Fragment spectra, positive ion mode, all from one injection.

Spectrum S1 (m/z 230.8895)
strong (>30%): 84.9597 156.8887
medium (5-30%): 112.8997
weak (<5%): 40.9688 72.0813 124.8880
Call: Likely inorganic or metal-containing ion. Estimated probability 0.80.

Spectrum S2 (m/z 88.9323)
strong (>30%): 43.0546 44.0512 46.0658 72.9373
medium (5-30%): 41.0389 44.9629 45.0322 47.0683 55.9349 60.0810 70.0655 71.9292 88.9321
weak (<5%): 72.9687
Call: Probably not a sample metabolite as such: iron adduct ion, FeHO2+. Estimated probability 0.97.

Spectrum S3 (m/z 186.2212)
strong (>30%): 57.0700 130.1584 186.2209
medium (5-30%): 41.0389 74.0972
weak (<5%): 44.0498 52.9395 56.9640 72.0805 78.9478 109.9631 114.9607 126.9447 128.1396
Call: Tentative composition C12H28N+. This spectrum alone may not be enough to confirm it. Estimated probability 0.84.
Peak assignments: m/z 41.0389 C3H5+ | m/z 44.0498 C2H6N+ | m/z 57.0700 C4H9+ | m/z 72.0805 C4H10N+ | m/z 74.0972 C4H12N+ | m/z 130.1584 C8H20N+ | m/z 186.2209 precursor

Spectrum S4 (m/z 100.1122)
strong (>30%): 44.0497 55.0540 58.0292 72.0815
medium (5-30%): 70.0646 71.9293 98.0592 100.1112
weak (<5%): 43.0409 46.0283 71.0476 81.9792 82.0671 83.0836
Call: Tentative composition C6H14N+. This spectrum alone may not be enough to confirm it. Estimated probability 0.84.
Peak assignments: m/z 44.0497 C2H6N+ | m/z 55.0540 C4H7+ | m/z 70.0646 C4H8N+ | m/z 72.0815 C4H10N+ | m/z 100.1112 precursor
Possible structures for C6H13N [M+H]+ (probability): CC1CCCCN1 (0.09) | Cyclohexylamine, NC1CCCCC1 (0.05) | other (0.86)

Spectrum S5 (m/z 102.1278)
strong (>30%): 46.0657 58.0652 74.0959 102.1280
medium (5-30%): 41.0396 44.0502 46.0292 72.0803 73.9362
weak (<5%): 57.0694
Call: Likely Triethylamine, CCN(CC)CC (C6H15N, [M+H]+). Likely class: Organonitrogen compounds. Estimated probability 0.80.
Peak assignments: m/z 44.0502 C2H6N+ | m/z 46.0657 C2H8N+ | m/z 58.0652 C3H8N+ | m/z 72.0803 C4H10N+ | m/z 74.0959 C4H12N+ | m/z 102.1280 precursor
Possible structures for C6H15N [M+H]+ (probability): Triethylamine, CCN(CC)CC (0.80) | other (0.20)

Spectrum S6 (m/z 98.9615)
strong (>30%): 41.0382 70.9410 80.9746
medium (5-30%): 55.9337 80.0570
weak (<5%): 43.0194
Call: Likely inorganic or metal-containing ion. Estimated probability 0.80.

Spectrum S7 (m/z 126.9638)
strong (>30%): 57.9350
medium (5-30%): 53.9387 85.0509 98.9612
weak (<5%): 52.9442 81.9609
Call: Likely inorganic or metal-containing ion. Estimated probability 0.80.

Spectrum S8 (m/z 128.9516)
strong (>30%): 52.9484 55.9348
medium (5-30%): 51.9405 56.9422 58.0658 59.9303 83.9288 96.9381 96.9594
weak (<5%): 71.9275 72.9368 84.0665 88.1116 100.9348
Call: Likely inorganic or metal-containing ion. Estimated probability 0.80.

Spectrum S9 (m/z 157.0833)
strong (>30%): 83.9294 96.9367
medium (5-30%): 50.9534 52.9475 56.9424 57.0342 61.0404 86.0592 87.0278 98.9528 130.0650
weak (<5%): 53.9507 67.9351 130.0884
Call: Likely inorganic or metal-containing ion. Estimated probability 0.80.

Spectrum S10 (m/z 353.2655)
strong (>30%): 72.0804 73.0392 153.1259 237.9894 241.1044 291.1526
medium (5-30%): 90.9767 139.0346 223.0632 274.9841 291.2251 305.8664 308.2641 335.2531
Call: By mass alone: 73.0392 C2H5N2O+, 72.0804 C4H10N+. No formula scored well. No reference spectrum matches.

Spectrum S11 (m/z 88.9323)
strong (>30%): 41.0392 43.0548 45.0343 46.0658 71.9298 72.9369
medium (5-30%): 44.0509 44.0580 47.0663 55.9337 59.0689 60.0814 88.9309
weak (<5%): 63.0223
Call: Probably not a sample metabolite as such: iron adduct ion, FeHO2+. Estimated probability 0.97.

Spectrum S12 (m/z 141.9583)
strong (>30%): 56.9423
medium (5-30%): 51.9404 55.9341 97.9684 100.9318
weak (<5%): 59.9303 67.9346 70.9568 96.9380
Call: Likely inorganic or metal-containing ion. Estimated probability 0.80.

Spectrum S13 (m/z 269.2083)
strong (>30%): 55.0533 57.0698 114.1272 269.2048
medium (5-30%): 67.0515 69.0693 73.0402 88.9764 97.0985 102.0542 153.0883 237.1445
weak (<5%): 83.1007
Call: By mass alone: 69.0693 C5H9+, 57.0698 C4H9+. No formula scored well. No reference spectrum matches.

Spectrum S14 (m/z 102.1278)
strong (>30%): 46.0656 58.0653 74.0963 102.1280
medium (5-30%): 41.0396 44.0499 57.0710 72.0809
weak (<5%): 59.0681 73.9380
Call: Likely Triethylamine, CCN(CC)CC (C6H15N, [M+H]+). Estimated probability 0.80.
Peak assignments: m/z 44.0499 C2H6N+ | m/z 46.0656 C2H8N+ | m/z 58.0653 C3H8N+ | m/z 72.0809 C4H10N+ | m/z 74.0963 C4H12N+ | m/z 102.1280 precursor
Possible structures for C6H15N [M+H]+ (probability): Triethylamine, CCN(CC)CC (0.80) | other (0.20)

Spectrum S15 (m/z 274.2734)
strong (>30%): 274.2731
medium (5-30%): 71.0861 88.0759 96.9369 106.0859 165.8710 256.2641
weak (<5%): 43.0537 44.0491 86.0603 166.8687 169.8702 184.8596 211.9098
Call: The ion is C16H36NO2+. Estimated probability 0.96.
Peak assignments: m/z 43.0537 C3H7+ | m/z 44.0491 C2H6N+ | m/z 71.0861 C5H11+ | m/z 86.0603 C4H8NO+ | m/z 88.0759 C4H10NO+ | m/z 106.0859 C4H12NO2+ | m/z 256.2641 C16H34NO+ | m/z 274.2731 precursor
Possible structures (probability): Palmitic acid, CCCCCCCCCCCCCCCC(=O)O as [M+NH4]+ (0.30) | Lauryldiethanolamine, CCCCCCCCCCCCN(CCO)CCO as [M+H]+ (0.15) | other (0.55)

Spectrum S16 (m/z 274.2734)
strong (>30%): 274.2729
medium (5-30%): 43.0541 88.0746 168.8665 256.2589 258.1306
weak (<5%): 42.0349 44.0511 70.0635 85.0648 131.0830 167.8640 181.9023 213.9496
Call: The ion is C16H36NO2+. A better scan would help confirm this.

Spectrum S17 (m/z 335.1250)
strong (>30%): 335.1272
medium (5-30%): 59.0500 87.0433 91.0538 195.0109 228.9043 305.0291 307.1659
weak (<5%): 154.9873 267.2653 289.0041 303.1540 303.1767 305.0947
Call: By mass alone: 91.0538 C7H7+, 87.0433 C4H7O2+. Commonly read as 91.0538 (benzyl or tropylium), though other structures fit. No formula scored well. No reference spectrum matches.

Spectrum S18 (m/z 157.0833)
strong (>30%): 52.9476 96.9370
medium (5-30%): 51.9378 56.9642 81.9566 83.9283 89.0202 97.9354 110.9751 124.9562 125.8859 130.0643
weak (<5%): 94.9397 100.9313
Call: Likely inorganic or metal-containing ion. Estimated probability 0.80.

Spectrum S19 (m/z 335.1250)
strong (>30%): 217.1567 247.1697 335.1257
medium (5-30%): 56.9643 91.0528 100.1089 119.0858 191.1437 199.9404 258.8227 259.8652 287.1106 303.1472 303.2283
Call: By mass alone: 119.0858 C9H11+. No formula scored well. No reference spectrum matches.

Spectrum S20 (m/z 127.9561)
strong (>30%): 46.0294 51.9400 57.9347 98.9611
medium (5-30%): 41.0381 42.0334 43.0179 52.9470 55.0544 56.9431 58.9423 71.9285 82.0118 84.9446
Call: Likely inorganic or metal-containing ion. Estimated probability 0.80.

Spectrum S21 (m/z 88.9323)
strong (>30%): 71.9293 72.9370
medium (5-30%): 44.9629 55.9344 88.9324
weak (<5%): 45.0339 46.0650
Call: Likely inorganic or metal-containing ion. Estimated probability 0.80.

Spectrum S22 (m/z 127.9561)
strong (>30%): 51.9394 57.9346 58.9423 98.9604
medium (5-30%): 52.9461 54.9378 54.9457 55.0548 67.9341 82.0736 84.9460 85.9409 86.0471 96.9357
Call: Likely inorganic or metal-containing ion. Estimated probability 0.80.

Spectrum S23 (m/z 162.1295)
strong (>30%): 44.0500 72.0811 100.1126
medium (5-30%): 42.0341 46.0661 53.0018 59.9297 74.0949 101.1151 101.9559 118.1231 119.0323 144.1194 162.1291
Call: By mass alone: 72.0811 C4H10N+, 44.0500 C2H6N+, 42.0341 C2H4N+. No formula scored well. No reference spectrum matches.

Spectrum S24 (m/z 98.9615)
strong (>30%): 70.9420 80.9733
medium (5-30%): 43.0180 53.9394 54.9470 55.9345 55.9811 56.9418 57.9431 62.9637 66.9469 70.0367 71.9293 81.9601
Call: Likely inorganic or metal-containing ion. Estimated probability 0.80.

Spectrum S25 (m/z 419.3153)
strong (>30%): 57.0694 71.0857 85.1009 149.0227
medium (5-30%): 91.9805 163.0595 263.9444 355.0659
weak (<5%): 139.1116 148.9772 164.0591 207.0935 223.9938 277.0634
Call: Ranked ion formulas (unconfirmed): C26H43O4+ 0.87. The first would be C26H42O4 as [M+H]+. Assuming C26H43O4+: assigned ions: 149.0227 C8H5O3+, 139.1116 C9H15O+, 85.1009 C6H13+, 71.0857 C5H11+, 57.0694 C4H9+. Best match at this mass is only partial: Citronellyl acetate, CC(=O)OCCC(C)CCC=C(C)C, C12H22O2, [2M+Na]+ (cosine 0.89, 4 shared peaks).

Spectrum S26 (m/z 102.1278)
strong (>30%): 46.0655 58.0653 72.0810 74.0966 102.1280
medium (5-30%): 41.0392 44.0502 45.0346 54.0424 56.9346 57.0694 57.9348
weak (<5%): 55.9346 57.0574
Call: Likely Triethylamine, CCN(CC)CC (C6H15N, [M+H]+). Likely class: Organonitrogen compounds. Estimated probability 0.80.
Peak assignments: m/z 41.0392 C3H5+ | m/z 44.0502 C2H6N+ | m/z 46.0655 C2H8N+ | m/z 57.0694 C4H9+ | m/z 58.0653 C3H8N+ | m/z 72.0810 C4H10N+ | m/z 74.0966 C4H12N+ | m/z 102.1280 precursor
Possible structures for C6H15N [M+H]+ (probability): Triethylamine, CCN(CC)CC (0.80) | other (0.20)

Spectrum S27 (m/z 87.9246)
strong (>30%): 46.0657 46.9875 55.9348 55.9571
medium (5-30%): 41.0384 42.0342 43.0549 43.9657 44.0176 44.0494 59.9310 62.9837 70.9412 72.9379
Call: No formula scored well. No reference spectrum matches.

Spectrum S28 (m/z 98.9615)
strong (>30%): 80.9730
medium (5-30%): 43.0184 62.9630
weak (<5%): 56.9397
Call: Likely inorganic or metal-containing ion. Estimated probability 0.80.

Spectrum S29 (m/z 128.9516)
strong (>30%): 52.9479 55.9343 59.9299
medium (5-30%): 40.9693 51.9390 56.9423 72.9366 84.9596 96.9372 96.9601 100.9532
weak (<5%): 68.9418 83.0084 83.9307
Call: Likely inorganic or metal-containing ion. Estimated probability 0.80.

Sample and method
Species: Homo sapiens
MS platform: 6545 Q-TOF LC/MS
Title: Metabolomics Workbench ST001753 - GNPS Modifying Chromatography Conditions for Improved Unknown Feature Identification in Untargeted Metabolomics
Keywords: GNPS
Accession: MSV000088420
